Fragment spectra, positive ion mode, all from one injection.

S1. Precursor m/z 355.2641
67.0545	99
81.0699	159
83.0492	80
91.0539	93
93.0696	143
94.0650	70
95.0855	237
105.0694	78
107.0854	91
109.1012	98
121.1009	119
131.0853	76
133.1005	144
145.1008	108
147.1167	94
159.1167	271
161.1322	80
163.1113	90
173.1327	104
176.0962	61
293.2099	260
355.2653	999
Small ions: 173.1327 C13H17+, 163.1113 C11H15O+, 161.1322 C12H17+, 159.1167 C12H15+, 147.1167 C11H15+, 145.1008 C11H13+, 133.1005 C10H13+, 131.0853 C10H11+, 121.1009 C9H13+, 109.1012 C8H13+, 107.0854 C8H11+, 105.0694 C8H9+, 95.0855 C7H11+, 94.0650 C6H8N+, 93.0696 C7H9+, 91.0539 C7H7+, 83.0492 C5H7O+, 81.0699 C6H9+, 67.0545 C5H7+. Commonly read as 91.0539 (benzyl or tropylium), though other structures fit. No confident formula. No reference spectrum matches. Observed at 244 s.

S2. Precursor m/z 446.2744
66.0687	46
84.0808	63	C5H10N+
136.0614	396	C5H6N5+
142.0866	64	C7H12NO2+
160.0963	171	C7H14NO3+
174.0670	57	C11H10O2+•
261.0468	64
317.2432	58
317.8862	68
367.7995	68
446.2731	999	precursor
Ion formula probably C23H36N5O4+. This ion alone may not settle the call. Observed at 245 s.

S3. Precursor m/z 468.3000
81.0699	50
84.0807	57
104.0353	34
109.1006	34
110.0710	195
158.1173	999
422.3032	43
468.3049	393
Small ions: 158.1173 C8H16NO2+, 110.0710 C5H8N3+, 84.0807 C5H10N+. Commonly read as 110.0710 (histidine immonium), though other structures fit. No confident formula. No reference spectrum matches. Observed at 245 s.

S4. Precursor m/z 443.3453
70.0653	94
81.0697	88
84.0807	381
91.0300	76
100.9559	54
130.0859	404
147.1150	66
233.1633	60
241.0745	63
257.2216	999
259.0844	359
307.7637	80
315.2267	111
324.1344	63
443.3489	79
Small ions: 130.0859 C6H12NO2+, 84.0807 C5H10N+, 81.0697 C6H9+, 70.0653 C4H8N+. Commonly read as 84.0807 (lysine or pipecolate immonium), though other structures fit. Ranked ion formulas (unconfirmed): C24H47N2O5+ (score 0.23, explains 62%). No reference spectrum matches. Observed at 246 s.

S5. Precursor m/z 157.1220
53.0387	65	C4H5+
55.0546	735	C4H7+
56.9652	207
67.0544	102	C5H7+ (loss of C4H10O2)
69.0336	53	C4H5O+ (loss of C5H12O)
69.0700	205	C5H9+ (loss of C4H8O2)
74.9375	227
81.0699	74	C6H9+ (loss of C3H8O2)
83.0855	466	C6H11+ (loss of C3H6O2)
97.0074	111
97.1010	999	C7H13+ (loss of C2H4O2)
106.9917	82
107.0855	72	C8H11+ (loss of CH6O2)
109.9142	60
110.0711	107
115.9638	555
125.0023	436
125.0959	482	C8H13O+ (loss of CH4O)
129.0697	443
133.9742	128
142.0772	371
142.1864	53
Ion formula probably C9H17O2+. Observed at 247 s.

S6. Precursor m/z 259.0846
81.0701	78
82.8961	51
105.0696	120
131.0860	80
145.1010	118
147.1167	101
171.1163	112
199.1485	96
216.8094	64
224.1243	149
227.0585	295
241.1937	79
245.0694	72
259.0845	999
Neutral losses: CH4O to 227.0585. Small ions: 105.0696 C8H9+, 81.0701 C6H9+. No confident formula. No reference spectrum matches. Observed at 247 s.

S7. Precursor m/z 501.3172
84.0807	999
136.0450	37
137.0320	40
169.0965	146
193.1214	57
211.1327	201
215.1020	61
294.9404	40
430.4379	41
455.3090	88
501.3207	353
Small ions: 169.0965 C8H13N2O2+, 84.0807 C5H10N+. Commonly read as 84.0807 (lysine or pipecolate immonium), though other structures fit. Ranked ion formulas (unconfirmed): C25H45N2O8+ (score 0.26, explains 83%). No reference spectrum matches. Observed at 248 s.

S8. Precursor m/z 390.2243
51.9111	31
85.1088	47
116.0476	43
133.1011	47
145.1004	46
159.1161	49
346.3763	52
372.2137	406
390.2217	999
Neutral losses: H2O to 372.2137. Small ions: 159.1161 C12H15+, 145.1004 C11H13+, 133.1011 C10H13+. Ranked ion formulas (unconfirmed): C20H33NNaO5+ (score 0.26, explains 61%). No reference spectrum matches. Observed at 249 s.

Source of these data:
Sample origin: Mus musculus
Instrument: Q Exactive
Treatment: BBS (control)
Material: stool
Method: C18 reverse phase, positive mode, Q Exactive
Time: necropsy
Strain: C57BL/6N
Latitude and longitude as deposited: 42.06 N, 87.67 W
Extract: methanol-water (1:1)
Sleep: sleep deprivation
Study: ONR Primary - Stool
